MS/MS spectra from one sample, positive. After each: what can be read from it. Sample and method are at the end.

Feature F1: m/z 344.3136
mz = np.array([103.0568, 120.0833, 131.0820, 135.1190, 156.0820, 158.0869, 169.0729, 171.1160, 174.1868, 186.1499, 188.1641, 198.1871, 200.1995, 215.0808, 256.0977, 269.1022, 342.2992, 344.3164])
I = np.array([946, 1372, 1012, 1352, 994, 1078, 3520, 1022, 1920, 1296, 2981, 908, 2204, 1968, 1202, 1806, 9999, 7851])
Ion formula probably C20H42NO3+. tR 258 s.

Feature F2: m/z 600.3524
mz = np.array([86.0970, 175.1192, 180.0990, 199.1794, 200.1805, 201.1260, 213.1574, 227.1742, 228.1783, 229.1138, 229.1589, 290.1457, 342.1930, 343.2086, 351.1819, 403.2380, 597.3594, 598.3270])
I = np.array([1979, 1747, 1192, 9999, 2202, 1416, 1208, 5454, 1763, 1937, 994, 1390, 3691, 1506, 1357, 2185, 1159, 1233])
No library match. No formula scored well. By mass alone: 86.0970 C5H12N+. Possible markers: 86.0970 (leucine or isoleucine immonium). tR 260 s.

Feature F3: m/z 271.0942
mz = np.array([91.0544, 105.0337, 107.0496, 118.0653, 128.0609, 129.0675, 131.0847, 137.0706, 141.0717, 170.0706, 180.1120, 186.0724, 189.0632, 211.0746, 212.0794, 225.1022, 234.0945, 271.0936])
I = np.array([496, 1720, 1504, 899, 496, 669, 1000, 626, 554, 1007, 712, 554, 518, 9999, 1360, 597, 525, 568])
Ion formula probably C16H15O4+. (p = 0.65). tR 270 s.
Annotated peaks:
91.0544 = C7H7+
105.0337 = C7H5O+
107.0496 = C7H7O+
131.0847 = C10H11+
211.0746 = C14H11O2+ loss of C2H4O2

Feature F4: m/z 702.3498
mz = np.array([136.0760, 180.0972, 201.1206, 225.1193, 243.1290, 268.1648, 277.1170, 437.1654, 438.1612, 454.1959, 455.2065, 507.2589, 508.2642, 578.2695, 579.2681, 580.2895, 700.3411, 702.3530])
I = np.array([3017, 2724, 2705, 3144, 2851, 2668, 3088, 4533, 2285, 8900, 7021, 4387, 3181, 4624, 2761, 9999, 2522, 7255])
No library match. Tentative formulas, best first: C41H47F3N3O4+ (96% of fragment height). The first would be C41H46F3N3O4 as [M+H]+. Assuming C41H47F3N3O4+: fragment formulas: 580.2895 C37H39FNO4+, 225.1193 C12H15F2N2+, 180.0972 C5H14N3O4+. tR 276 s.

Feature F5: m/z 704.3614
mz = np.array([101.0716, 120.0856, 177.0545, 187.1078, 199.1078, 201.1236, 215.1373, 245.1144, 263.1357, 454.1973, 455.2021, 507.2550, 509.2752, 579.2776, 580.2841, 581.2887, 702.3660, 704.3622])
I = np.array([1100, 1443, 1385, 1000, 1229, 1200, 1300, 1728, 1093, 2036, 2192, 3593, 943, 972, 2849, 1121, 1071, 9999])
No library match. No formula scored well. By mass alone: 101.0716 C4H9N2O+. tR 277 s.

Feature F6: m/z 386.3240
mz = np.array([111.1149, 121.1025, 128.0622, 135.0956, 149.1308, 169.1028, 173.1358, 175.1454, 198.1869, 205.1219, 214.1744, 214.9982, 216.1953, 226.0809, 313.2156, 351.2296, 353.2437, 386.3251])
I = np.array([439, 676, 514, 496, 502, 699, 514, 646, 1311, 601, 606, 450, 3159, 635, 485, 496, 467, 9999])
Ion formula probably C22H44NO4+. tR 285 s.

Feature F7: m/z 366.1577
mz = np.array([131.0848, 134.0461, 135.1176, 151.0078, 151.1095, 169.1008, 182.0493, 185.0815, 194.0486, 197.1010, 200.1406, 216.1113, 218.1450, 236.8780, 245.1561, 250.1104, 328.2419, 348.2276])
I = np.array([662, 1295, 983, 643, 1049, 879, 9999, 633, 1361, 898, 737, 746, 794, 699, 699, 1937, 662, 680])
Ion formula probably C16H24N5O3S+. (p = 0.54). tR 297 s.
Annotated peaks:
131.0848 = C10H11+
134.0461 = C5H4N5+
135.1176 = C10H15+
151.0078 = C5H3N4S+
169.1008 = C13H13+
182.0493 = C6H8N5S+
185.0815 = C10H9N4+
194.0486 = C7H8N5S+
197.1010 = C11H17OS+
200.1406 = C9H18N3O2+
216.1113 = C7H14N5O3+
250.1104 = C14H12N5+
Ranked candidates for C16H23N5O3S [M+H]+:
0.11 CSc1nc(NCC=C(C)C)c2ncn(C3OC(CO)CC3O)c2n1 (in silico)
0.89 not listed

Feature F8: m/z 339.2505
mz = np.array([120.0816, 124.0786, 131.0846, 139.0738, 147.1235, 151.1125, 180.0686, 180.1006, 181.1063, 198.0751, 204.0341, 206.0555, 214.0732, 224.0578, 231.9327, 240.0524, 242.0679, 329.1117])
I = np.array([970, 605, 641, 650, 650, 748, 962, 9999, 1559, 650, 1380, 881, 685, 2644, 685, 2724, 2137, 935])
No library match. No formula scored well. By mass alone: 147.1235 C5H15N4O+, 120.0816 C8H10N+. tR 337 s.

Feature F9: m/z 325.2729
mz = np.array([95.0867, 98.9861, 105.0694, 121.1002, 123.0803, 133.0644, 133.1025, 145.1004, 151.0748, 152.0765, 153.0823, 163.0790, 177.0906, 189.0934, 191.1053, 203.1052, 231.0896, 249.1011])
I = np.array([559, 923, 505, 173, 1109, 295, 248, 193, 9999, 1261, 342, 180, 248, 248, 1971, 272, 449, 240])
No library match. Tentative formulas, best first: C20H37O3+ (54% of fragment height). Assuming C20H37O3+: main product ions: 151.0748 C9H11O2+, 123.0803 C8H11O+, 105.0694 C8H9+, 95.0867 C7H11+. tR 346 s.

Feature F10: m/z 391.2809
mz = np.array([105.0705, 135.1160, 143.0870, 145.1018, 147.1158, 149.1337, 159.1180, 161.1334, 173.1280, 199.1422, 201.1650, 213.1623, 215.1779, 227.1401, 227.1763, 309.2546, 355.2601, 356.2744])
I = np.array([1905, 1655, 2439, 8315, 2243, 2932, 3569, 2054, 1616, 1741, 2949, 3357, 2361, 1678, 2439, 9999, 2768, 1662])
[M+H]+ of C24H38O4; best candidate, uncertain: 12-Ketolithocholic acid, CC(CCC(=O)O)C1CCC2C3CCC4CC(O)CCC4(C)C3CC(=O)C12C. tR 351 s.

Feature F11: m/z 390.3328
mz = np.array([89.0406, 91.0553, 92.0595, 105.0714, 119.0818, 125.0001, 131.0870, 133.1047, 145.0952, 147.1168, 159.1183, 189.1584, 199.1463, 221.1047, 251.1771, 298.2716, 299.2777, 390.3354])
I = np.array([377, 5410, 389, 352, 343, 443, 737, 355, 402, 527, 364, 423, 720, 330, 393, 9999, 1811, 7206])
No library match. No formula scored well. By mass alone: 147.1168 C11H15+, 131.0870 C10H11+, 91.0553 C7H7+. Possible markers: 91.0553 (benzyl or tropylium). tR 364 s.

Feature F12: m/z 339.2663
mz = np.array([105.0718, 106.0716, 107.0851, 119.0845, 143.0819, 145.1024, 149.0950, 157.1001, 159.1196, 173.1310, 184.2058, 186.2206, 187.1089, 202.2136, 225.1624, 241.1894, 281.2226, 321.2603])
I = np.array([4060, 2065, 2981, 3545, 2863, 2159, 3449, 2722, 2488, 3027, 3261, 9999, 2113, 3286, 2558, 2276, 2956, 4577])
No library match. No formula scored well. By mass alone: 145.1024 C11H13+. tR 373 s.

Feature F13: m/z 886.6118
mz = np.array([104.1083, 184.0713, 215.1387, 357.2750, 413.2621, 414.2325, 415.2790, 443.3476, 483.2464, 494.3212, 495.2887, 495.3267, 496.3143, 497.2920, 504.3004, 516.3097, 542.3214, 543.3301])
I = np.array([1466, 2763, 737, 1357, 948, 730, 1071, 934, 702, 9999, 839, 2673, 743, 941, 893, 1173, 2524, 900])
Ion formula probably C48H89NO11P+. (p = 0.62). tR 378 s.
Annotated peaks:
104.1083 = C5H14NO+
494.3212 = C24H49NO7P+
495.2887 = C27H44O6P+
516.3097 = C26H47NO7P+
543.3301 = C25H52O10P+

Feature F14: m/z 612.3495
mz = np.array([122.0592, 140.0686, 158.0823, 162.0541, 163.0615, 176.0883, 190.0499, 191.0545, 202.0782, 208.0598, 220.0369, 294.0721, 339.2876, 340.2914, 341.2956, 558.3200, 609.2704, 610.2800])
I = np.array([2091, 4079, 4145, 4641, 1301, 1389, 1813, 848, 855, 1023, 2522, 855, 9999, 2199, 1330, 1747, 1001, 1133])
Ion formula probably C28H55NO11P+. A better scan would help confirm this. (p = 0.69). tR 398 s.
Annotated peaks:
122.0592 = C7H8NO+
158.0823 = C7H12NO3+
162.0541 = C9H8NO2+
163.0615 = C6H11O5+
190.0499 = C10H8NO3+
208.0598 = C10H10NO4+
220.0369 = C7H11NO5P+
339.2876 = C21H39O3+
558.3200 = C28H49NO8P+ loss of 3 H2O

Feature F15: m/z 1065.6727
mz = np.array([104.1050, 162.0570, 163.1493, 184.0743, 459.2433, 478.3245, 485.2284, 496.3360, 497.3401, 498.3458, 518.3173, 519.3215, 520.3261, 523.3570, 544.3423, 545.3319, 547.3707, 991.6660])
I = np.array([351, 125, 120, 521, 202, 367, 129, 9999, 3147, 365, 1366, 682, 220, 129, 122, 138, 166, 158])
Ion formula probably C52H104N2NaO14P2+. A better scan would help confirm this. (p = 0.88). tR 399 s.

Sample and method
Organism or sample type: Mus musculus
Mass spectrometer: maXis 4G
Material: caecum
Extract: methanol-water (7:3)
Treatment: vehicle
Title: Bile acids gavage experiment
Repository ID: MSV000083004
